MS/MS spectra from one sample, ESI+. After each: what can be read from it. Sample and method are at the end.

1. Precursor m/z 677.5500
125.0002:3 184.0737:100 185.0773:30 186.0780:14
Reads as inorganic or metal-containing ion. This scan alone may not settle the call. Estimated probability 0.78. Eluted at 964 s.

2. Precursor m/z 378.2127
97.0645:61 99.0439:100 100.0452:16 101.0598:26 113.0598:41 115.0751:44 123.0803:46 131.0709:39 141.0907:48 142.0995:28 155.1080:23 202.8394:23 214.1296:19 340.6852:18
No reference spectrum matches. Formula candidates: C17H32NO8+ 0.73. If right, neutral C17H28O8, [M+NH4]+. Under C17H32NO8+: peaks explained: 141.0907 C8H13O2+, 131.0709 C6H11O3+, 123.0803 C8H11O+, 115.0751 C6H11O2+, 113.0598 C6H9O2+, 101.0598 C5H9O2+, 99.0439 C5H7O2+, 97.0645 C6H9O+. Eluted at 965 s.

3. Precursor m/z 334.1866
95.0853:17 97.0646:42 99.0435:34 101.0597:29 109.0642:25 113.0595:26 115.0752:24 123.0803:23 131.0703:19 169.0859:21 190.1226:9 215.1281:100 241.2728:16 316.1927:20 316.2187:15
Tentative composition C15H28NO7+. The call may need more than this one scan. Estimated probability 0.78. Eluted at 968 s.
Peak assignments: 95.0853 C7H11+; 97.0646 C6H9O+; 99.0435 C5H7O2+; 101.0597 C5H9O2+; 109.0642 C7H9O+; 113.0595 C6H9O2+; 115.0752 C6H11O2+; 123.0803 C8H11O+; 131.0703 C6H11O3+; 169.0859 C9H13O3+; 190.1226 C12H16NO+; 215.1281 C11H19O4+

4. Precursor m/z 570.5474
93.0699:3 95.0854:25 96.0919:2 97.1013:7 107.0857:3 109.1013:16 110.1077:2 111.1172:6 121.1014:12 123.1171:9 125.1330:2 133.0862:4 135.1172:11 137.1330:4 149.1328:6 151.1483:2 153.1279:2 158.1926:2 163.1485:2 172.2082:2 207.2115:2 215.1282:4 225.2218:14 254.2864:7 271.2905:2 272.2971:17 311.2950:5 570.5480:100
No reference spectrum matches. No confident formula. Small ions: 163.1485 C12H19+, 153.1279 C10H17O+, 151.1483 C11H19+, 149.1328 C11H17+, 137.1330 C10H17+, 135.1172 C10H15+, 133.0862 C6H13O3+, 125.1330 C9H17+, 123.1171 C9H15+, 121.1014 C9H13+, 111.1172 C8H15+, 109.1013 C8H13+, 107.0857 C8H11+, 97.1013 C7H13+, 95.0854 C7H11+, 93.0699 C7H9+. Possible markers: 133.0862 (polyethylene glycol unit). Eluted at 971 s.

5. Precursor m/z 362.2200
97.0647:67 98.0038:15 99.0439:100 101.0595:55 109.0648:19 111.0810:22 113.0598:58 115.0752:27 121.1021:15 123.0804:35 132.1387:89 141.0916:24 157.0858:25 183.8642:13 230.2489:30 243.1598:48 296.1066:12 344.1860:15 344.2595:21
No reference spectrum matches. No confident formula. Small ions: 141.0916 C8H13O2+, 132.1387 C7H18NO+, 121.1021 C9H13+, 113.0598 C6H9O2+, 111.0810 C7H11O+, 109.0648 C7H9O+. Eluted at 974 s.

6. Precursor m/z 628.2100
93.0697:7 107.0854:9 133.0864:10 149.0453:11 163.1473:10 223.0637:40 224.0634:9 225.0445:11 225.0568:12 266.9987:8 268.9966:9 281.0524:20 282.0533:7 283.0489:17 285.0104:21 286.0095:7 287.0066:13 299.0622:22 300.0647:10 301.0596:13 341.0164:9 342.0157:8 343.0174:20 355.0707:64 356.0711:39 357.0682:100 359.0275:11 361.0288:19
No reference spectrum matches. No confident formula. Small ions: 133.0864 C6H13O3+, 107.0854 C8H11+, 93.0697 C7H9+. Eluted at 976 s.

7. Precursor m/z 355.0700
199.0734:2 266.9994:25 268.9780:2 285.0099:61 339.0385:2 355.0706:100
Reads as siloxane background ion. Estimated probability 0.95. Eluted at 980 s.

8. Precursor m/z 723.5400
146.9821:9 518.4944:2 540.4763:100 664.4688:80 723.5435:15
A weak lead: SM 34:2;O2, C39H77N2O6P, [M+Na]+. Estimated probability 0.55. Eluted at 987 s.
Peak assignments: 146.9821 C2H5NaO4P+; 664.4688 C36H68NNaO6P+ (C3H9N lost); 723.5435 C39H77N2NaO6P+ (precursor)

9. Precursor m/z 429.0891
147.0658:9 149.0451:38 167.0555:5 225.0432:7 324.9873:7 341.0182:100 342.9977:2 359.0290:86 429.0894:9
Reads as siloxane background ion. Estimated probability 0.95. Eluted at 991 s.

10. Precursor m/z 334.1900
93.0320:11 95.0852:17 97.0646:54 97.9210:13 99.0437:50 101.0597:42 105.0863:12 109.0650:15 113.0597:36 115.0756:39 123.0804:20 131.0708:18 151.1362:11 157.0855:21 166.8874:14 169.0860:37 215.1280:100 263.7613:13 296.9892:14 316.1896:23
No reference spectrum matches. No confident formula. Small ions: 131.0708 C6H11O3+, 115.0756 C6H11O2+, 113.0597 C6H9O2+, 109.0650 C7H9O+, 101.0597 C5H9O2+, 95.0852 C7H11+. Eluted at 1014 s.

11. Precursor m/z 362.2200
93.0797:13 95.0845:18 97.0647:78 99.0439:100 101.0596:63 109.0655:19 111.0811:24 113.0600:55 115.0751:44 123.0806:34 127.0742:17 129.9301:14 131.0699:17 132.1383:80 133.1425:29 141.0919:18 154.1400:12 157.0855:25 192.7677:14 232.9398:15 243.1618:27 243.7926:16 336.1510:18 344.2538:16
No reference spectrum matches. No confident formula. Small ions: 141.0919 C8H13O2+, 132.1383 C7H18NO+, 123.0806 C8H11O+, 113.0600 C6H9O2+, 111.0811 C7H11O+, 109.0655 C7H9O+. Eluted at 1015 s.

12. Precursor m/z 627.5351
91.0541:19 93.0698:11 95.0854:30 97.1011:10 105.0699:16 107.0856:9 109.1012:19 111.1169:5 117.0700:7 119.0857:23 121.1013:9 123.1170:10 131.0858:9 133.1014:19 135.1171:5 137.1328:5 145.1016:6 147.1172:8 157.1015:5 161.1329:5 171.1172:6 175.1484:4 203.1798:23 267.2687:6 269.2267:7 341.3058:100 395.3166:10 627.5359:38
Tentative composition C41H71O4+. Eluted at 1018 s.
Peak assignments: 91.0541 C7H7+; 93.0698 C7H9+; 95.0854 C7H11+; 97.1011 C7H13+; 105.0699 C8H9+; 107.0856 C8H11+; 109.1012 C8H13+; 111.1169 C8H15+; 117.0700 C9H9+; 119.0857 C9H11+; 121.1013 C9H13+; 123.1170 C9H15+; 131.0858 C10H11+; 133.1014 C10H13+; 135.1171 C10H15+; 137.1328 C10H17+; 145.1016 C11H13+; 147.1172 C11H15+; 157.1015 C12H13+; 161.1329 C12H17+; 171.1172 C13H15+; 175.1484 C13H19+; 203.1798 C15H23+; 267.2687 C18H35O+; 269.2267 C20H29+; 341.3058 C21H41O3+; 395.3166 C24H43O4+; 627.5359 C41H71O4+ (precursor)

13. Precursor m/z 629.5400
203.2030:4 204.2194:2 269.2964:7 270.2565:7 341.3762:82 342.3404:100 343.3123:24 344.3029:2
Tentative composition C41H71O4+. The selected precursor is its M+2 isotope peak. Eluted at 1025 s.

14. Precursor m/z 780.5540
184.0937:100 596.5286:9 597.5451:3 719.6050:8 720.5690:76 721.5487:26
Tentative composition C44H79NO8P+. This scan alone may not settle the call. Eluted at 1027 s.

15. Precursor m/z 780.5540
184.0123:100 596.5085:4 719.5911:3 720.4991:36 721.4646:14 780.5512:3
Likely the lipid PC 36:5 (C44H78NO8P, [M+H]+). This scan alone may not settle the call. Estimated probability 0.73. Eluted at 1035 s.
Peak assignments: 720.4991 C41H71NO7P+ (C3H8O lost); 780.5512 C44H79NO8P+ (precursor)

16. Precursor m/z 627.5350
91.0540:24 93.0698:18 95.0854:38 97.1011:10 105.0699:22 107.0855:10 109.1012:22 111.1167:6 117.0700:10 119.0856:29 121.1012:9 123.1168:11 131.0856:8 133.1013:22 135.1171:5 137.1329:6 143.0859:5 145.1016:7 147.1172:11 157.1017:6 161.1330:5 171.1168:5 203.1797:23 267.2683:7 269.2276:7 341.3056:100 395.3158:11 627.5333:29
Tentative composition C41H71O4+. Eluted at 1036 s.
Peak assignments: 91.0540 C7H7+; 93.0698 C7H9+; 95.0854 C7H11+; 97.1011 C7H13+; 105.0699 C8H9+; 107.0855 C8H11+; 109.1012 C8H13+; 111.1167 C8H15+; 117.0700 C9H9+; 119.0856 C9H11+; 121.1012 C9H13+; 123.1168 C9H15+; 131.0856 C10H11+; 133.1013 C10H13+; 135.1171 C10H15+; 137.1329 C10H17+; 143.0859 C11H11+; 145.1016 C11H13+; 147.1172 C11H15+; 157.1017 C12H13+; 161.1330 C12H17+; 171.1168 C13H15+; 203.1797 C15H23+; 267.2683 C18H35O+; 269.2276 C20H29+; 341.3056 C21H41O3+; 395.3158 C24H43O4+; 627.5333 C41H71O4+ (precursor)

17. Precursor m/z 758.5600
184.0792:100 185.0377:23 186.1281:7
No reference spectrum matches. Formula candidates: C41H81N3O5PS+ 0.15. Eluted at 1037 s.

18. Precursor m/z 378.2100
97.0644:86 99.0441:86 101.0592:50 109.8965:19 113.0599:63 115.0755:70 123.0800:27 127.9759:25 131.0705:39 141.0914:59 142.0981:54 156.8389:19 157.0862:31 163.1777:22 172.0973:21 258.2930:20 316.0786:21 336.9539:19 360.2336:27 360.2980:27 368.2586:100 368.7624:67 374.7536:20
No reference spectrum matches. No confident formula. Small ions: 172.0973 C8H14NO3+, 157.0862 C8H13O3+, 141.0914 C8H13O2+, 131.0705 C6H11O3+, 115.0755 C6H11O2+, 113.0599 C6H9O2+, 99.0441 C5H7O2+. Eluted at 1046 s.

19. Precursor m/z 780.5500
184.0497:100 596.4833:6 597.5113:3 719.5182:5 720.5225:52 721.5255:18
Tentative composition C44H79NO8P+. Estimated probability 0.82. Eluted at 1054 s.

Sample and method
Organism or sample type: Homo sapiens
Instrument: LTQ Velos ETD
Material: blood plasma
Method: LC-MS/MS lipidomics, positive mode
Title: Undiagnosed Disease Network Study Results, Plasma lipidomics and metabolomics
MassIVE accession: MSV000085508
